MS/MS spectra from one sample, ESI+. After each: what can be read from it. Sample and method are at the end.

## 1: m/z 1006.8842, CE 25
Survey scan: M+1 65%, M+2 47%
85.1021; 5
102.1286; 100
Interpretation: Ion formula probably C65H116NO6+. Eluted at 982 s.
Peak formulas, by exact mass: 85.1021: C6H13+

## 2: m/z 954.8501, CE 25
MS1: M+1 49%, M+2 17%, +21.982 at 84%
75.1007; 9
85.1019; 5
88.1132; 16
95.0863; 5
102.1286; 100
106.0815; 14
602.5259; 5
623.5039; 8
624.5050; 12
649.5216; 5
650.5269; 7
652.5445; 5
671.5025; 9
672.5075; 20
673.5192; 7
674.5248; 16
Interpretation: Ion formula probably C61H112NO6+. A better scan would help confirm this. Eluted at 983 s.
Peak formulas, by exact mass: 85.1019: C6H13+; 95.0863: C7H11+

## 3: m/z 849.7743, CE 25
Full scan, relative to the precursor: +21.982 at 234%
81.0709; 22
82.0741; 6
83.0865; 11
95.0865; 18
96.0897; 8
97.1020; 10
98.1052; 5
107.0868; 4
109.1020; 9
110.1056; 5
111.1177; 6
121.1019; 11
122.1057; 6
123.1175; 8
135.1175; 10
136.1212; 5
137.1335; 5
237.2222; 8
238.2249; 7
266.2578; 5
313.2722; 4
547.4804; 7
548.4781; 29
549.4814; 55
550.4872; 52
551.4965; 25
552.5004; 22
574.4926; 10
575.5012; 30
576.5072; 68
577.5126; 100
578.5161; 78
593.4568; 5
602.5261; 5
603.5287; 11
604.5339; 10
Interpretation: The ion is C53H102NO6+. Likely class: Glycerolipids. The selected precursor is its M+1 isotope peak. Eluted at 985 s.

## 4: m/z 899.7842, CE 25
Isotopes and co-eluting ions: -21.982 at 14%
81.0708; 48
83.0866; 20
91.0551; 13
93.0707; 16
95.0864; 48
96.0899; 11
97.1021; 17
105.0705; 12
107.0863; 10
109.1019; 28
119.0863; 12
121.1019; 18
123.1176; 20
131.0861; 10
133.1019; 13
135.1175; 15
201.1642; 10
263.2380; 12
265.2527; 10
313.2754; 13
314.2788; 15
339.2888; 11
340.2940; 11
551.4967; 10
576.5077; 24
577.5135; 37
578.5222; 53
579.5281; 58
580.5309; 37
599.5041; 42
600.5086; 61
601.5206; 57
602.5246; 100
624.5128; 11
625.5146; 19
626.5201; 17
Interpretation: Ion formula probably C56H103N2O6+. Another ion of the same compound would help confirm this. Eluted at 988 s.
Peak formulas, by exact mass: 81.0708: C6H9+; 83.0866: C6H11+; 91.0551: C7H7+; 93.0707: C7H9+; 95.0864: C7H11+; 97.1021: C7H13+; 105.0705: C8H9+; 107.0863: C8H11+; 109.1019: C8H13+; 119.0863: C9H11+; 121.1019: C9H13+; 123.1176: C9H15+; 131.0861: C10H11+; 133.1019: C10H13+; 135.1175: C10H15+; 313.2754: C19H37O3+; 551.4967: C37H63N2O+; 578.5222: C39H66N2O+•; 579.5281: C39H67N2O+; 599.5041: C34H67N2O6+; 601.5206: C34H69N2O6+; 624.5128: C36H68N2O6+•; 626.5201: C40H68NO4+

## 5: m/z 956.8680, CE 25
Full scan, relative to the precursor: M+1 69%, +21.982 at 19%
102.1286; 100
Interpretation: Ion formula probably C61H114NO6+. Eluted at 988 s.

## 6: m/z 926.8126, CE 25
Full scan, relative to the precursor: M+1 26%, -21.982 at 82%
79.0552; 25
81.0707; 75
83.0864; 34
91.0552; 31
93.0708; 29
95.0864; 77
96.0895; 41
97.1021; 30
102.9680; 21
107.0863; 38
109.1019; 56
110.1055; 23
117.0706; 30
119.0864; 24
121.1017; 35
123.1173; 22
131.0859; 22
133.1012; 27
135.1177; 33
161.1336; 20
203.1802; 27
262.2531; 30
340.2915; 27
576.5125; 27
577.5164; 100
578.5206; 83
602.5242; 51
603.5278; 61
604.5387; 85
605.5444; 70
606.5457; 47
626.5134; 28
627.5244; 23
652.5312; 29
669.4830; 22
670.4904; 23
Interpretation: The ion is C59H106NO6+. The selected precursor is its M+2 isotope peak. Eluted at 988 s.

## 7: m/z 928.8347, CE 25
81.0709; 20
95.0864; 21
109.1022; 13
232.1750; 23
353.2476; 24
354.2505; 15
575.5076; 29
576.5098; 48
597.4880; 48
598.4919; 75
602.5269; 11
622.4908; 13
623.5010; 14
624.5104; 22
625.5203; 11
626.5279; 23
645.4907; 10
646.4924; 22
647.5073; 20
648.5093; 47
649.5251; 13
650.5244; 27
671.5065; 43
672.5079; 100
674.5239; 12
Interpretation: Ion formula probably C59H110NO6+. The spectrum may be mixed. Eluted at 989 s.

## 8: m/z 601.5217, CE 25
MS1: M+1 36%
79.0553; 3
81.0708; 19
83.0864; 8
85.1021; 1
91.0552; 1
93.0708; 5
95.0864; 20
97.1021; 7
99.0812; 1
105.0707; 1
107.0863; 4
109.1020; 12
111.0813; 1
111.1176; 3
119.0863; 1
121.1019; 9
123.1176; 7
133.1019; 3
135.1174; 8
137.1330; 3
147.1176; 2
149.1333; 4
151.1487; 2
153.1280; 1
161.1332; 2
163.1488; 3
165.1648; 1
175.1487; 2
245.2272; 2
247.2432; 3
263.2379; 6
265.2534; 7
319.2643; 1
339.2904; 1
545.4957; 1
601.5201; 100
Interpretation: Small ions: 165.1648 C12H21+, 161.1332 C12H17+, 149.1333 C11H17+, 147.1176 C11H15+, 135.1174 C10H15+, 133.1019 C10H13+, 123.1176 C9H15+, 121.1019 C9H13+, 119.0863 C9H11+, 111.1176 C8H15+, 111.0813 C7H11O+, 109.1020 C8H13+, 107.0863 C8H11+, 105.0707 C8H9+, 99.0812 C6H11O+, 97.1021 C7H13+, 95.0864 C7H11+, 93.0708 C7H9+, 91.0552 C7H7+, 85.1021 C6H13+, 83.0864 C6H11+, 81.0708 C6H9+, 79.0553 C6H7+. Formula: undetermined. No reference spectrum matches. Eluted at 990 s.

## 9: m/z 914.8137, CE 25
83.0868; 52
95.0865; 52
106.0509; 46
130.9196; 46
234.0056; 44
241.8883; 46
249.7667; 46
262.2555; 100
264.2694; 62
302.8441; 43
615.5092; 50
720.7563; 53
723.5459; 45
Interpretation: Ion formula probably C58H106NO6+. The selected precursor is its M+2 isotope peak. Eluted at 990 s.

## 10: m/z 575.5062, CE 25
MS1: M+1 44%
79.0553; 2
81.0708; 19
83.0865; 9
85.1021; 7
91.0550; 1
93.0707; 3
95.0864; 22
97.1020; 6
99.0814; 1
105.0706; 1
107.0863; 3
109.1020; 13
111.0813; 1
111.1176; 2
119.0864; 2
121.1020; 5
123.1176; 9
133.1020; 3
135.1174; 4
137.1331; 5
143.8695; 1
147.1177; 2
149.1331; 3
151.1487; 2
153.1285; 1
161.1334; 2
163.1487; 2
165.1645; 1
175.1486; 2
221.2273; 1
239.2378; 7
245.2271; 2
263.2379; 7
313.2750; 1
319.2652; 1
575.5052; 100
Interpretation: Small ions: 161.1334 C12H17+, 147.1177 C11H15+, 137.1331 C10H17+, 135.1174 C10H15+, 133.1020 C10H13+, 123.1176 C9H15+, 121.1020 C9H13+, 119.0864 C9H11+, 111.1176 C8H15+, 111.0813 C7H11O+, 109.1020 C8H13+, 107.0863 C8H11+, 105.0706 C8H9+, 97.1020 C7H13+, 95.0864 C7H11+, 93.0707 C7H9+, 91.0550 C7H7+, 85.1021 C6H13+, 83.0865 C6H11+, 81.0708 C6H9+, 79.0553 C6H7+. Formula: undetermined. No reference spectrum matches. Eluted at 991 s.

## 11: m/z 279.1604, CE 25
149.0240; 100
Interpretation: Likely formula C16H22O4 ([M+H]+, ion C16H23O4+). Likely class: Benzene and substituted derivatives. Eluted at 992 s.
Structure candidates for C16H22O4 [M+H]+, most likely first: Dibutyl phthalate, CCCCOC(=O)c1ccccc1C(=O)OCCCC: 0.30; Diisobutyl phthalate, CC(C)COC(=O)c1ccccc1C(=O)OCC(C)C: 0.07; MEHP, CCCCC(CC)COC(=O)c1ccccc1C(=O)O: 0.05; not listed: 0.58
Peak formulas, by exact mass: 149.0240: C8H5O3+

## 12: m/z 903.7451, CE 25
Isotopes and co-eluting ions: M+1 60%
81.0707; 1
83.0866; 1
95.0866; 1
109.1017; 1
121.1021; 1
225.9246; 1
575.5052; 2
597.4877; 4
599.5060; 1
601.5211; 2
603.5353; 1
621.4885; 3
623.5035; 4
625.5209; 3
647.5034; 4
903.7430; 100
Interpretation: Small ions: 121.1021 C9H13+, 109.1017 C8H13+, 95.0866 C7H11+, 83.0866 C6H11+, 81.0707 C6H9+. Formula: undetermined. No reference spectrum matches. Eluted at 994 s.

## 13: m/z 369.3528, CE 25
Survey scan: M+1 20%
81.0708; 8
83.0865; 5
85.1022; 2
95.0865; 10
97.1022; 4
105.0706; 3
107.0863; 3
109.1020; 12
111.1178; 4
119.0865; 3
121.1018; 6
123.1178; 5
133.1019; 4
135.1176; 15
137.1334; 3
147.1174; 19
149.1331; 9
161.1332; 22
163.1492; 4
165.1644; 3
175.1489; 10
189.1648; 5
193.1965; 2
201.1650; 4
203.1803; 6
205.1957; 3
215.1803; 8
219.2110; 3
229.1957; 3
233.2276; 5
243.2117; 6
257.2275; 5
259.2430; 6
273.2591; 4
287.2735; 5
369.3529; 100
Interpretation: Tentatively Cholesterol, CC(C)CCCC(C)C1CCC2C3CC=C4CC(O)CCC4(C)C3CCC12C or a related isomer (C27H46O, [M+H-H2O]+). Eluted at 995 s.
Structure candidates for C27H46O [M+H-H2O]+, most likely first: Cholesterol, CC(C)CCCC(C)C1CCC2C3CC=C4CC(O)CCC4(C)C3CCC12C: 0.43; not listed: 0.57
Peak formulas, by exact mass: 81.0708: C6H9+; 83.0865: C6H11+; 85.1022: C6H13+; 95.0865: C7H11+; 97.1022: C7H13+; 105.0706: C8H9+; 107.0863: C8H11+; 109.1020: C8H13+; 111.1178: C8H15+; 119.0865: C9H11+; 121.1018: C9H13+; 123.1178: C9H15+; 133.1019: C10H13+; 135.1176: C10H15+; 137.1334: C10H17+; 147.1174: C11H15+; 149.1331: C11H17+; 161.1332: C12H17+; 163.1492: C12H19+; 165.1644: C12H21+; 175.1489: C13H19+; 189.1648: C14H21+; 193.1965: C14H25+; 201.1650: C15H21+; 203.1803: C15H23+; 215.1803: C16H23+; 233.2276: C17H29+; 273.2591: C20H33+; 369.3529: precursor

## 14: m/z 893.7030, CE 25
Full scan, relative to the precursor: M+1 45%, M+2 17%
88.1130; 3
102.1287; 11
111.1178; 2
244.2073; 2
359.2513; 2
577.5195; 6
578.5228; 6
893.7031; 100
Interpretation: Ion formula probably C55H98KO6+. Another ion of the same compound would help confirm this. Eluted at 995 s.

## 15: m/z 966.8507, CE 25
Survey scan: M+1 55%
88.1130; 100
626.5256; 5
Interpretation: Ion formula probably C60H113NNaO6+. Another ion of the same compound would help confirm this. Eluted at 996 s.
Peak formulas, by exact mass: 88.1130: C5H14N+

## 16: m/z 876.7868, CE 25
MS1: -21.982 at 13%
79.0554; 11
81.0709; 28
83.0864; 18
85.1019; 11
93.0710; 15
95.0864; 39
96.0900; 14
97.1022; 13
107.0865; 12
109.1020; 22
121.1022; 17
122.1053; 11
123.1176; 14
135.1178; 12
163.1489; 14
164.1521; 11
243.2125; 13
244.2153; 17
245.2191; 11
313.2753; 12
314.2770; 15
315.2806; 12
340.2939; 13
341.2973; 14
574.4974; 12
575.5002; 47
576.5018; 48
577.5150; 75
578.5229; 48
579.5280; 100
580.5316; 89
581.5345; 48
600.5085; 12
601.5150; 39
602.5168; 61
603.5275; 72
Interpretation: Small ions: 163.1489 C12H19+, 135.1178 C10H15+, 123.1176 C9H15+, 121.1022 C9H13+, 109.1020 C8H13+, 107.0865 C8H11+, 97.1022 C7H13+, 95.0864 C7H11+, 93.0710 C7H9+, 85.1019 C6H13+, 83.0864 C6H11+, 81.0709 C6H9+, 79.0554 C6H7+. Formula: undetermined. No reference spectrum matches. Eluted at 997 s.

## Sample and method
Source: Mus musculus
Instrument: Thermo Q Exactive Plus Orbitrap
Time: 16 weeks
Genotype: wild type
Material: liver
Treatment: high-fat diet
Method: positive mode, reversed phase C18
Run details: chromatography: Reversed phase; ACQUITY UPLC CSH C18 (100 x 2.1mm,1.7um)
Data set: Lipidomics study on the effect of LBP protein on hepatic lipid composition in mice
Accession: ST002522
